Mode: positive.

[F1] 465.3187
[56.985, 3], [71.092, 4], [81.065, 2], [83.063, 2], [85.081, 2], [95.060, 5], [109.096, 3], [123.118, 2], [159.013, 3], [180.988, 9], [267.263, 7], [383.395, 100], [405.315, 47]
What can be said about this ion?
The ion is C25H46NaO6+. This scan alone may not settle the call. Elutes at 20.4 min.

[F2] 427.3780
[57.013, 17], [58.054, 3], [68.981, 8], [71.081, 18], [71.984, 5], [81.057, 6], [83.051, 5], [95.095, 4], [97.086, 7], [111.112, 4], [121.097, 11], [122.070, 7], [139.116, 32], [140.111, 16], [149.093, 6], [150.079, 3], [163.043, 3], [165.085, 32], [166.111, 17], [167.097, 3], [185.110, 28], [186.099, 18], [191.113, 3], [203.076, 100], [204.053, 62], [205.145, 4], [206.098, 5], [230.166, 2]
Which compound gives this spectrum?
The ion is C26H51O4+. This scan alone may not settle the call. Much of the strong signal is not assigned to this ion. Elutes at 20.4 min.

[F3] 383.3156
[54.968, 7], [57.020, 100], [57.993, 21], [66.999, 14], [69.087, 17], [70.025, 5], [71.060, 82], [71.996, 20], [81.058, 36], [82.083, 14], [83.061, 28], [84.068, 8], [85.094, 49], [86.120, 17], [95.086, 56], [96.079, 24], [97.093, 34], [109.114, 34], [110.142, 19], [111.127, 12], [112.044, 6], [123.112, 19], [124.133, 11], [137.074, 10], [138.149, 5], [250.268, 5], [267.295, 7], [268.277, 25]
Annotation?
The ion is C23H43O4+. This scan alone may not settle the call. Much of the strong signal is not assigned to this ion. Elutes at 20.4 min.

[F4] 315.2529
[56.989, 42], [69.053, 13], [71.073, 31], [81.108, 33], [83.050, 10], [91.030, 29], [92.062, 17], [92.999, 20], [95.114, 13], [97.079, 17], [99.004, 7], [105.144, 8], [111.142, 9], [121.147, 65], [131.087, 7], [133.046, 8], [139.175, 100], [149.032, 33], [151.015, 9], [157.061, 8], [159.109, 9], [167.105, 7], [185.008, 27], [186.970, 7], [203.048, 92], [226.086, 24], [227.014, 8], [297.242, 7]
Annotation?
Best ion formula, uncertain: C18H35O4+. Much of the strong signal is not assigned to this ion. Elutes at 20.4 min.

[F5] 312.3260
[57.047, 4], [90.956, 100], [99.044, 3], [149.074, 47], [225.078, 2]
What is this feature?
The ion is C20H42NO+. This scan alone may not settle the call. Much of the strong signal is not assigned to this ion. Elutes at 20.4 min.

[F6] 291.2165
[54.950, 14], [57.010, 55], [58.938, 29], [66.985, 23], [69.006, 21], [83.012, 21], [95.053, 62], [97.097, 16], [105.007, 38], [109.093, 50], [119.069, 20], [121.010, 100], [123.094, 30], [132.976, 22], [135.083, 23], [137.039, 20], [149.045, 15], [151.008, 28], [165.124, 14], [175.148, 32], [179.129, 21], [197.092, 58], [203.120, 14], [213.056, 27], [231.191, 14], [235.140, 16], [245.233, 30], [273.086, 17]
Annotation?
No confident formula. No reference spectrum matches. Elutes at 20.4 min.

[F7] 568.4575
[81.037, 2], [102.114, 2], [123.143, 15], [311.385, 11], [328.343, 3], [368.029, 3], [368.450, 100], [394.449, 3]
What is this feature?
Best ion formula, uncertain: C33H62NO6+. This scan alone may not settle the call. Much of the strong signal is not assigned to this ion. Elutes at 20.4 min.

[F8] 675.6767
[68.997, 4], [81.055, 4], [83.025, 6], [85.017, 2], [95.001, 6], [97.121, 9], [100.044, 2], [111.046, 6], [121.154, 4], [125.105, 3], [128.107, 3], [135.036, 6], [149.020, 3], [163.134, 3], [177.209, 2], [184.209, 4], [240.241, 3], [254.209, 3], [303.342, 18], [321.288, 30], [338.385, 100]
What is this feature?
The ion is C44H87N2O2+. This scan alone may not settle the call. Much of the strong signal is not assigned to this ion. Elutes at 20.4 min.

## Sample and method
Organism: Homo sapiens
Mass spectrometer: Orbitrap Eclipse
Preparation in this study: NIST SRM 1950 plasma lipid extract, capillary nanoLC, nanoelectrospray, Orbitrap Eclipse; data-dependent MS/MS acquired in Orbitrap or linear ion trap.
Method: MS/MS in quadrupole linear ion trap
Material: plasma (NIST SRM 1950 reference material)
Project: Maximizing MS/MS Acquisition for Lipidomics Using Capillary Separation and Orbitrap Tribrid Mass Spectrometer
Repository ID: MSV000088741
